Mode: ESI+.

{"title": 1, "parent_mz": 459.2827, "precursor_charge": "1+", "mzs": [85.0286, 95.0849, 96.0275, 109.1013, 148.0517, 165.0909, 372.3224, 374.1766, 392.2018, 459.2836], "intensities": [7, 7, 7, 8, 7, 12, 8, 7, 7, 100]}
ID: Best ion formula, uncertain: C24H40N2NaO5+. This ion alone may not settle the call. Eluted at 263 s.

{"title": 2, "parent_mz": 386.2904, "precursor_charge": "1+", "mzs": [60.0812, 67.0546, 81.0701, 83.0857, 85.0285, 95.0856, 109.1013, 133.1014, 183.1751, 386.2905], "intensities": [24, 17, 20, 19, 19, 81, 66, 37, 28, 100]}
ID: Likely formula C21H39NO5 ([M+H]+, ion C21H40NO5+). (p = 0.80). Eluted at 262 s.
Fragment ions: 60.0812 C3H10N+; 67.0546 C5H7+; 81.0701 C6H9+; 83.0857 C6H11+; 85.0285 C4H5O2+; 95.0856 C7H11+; 109.1013 C8H13+; 133.1014 C10H13+; 183.1751 C12H23O+; 386.2905 C21H40NO5+ precursor

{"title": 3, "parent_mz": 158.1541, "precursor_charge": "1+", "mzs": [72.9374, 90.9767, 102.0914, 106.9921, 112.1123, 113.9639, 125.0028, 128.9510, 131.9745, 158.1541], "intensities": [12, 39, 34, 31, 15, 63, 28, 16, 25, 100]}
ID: Ion formula C9H20NO+; adduct and structure open. Much of the strong signal is not assigned to this ion. Eluted at 263 s.

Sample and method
Source: Homo sapiens
Acquired on: Q Exactive
Preparation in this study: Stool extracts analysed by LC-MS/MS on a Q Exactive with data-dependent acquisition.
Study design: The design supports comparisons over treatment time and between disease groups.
Run details: material: feces; time: week 4; clinical group: Crohn's disease
Dataset: Untargeted Metabolomics Samples UCSD
Accession: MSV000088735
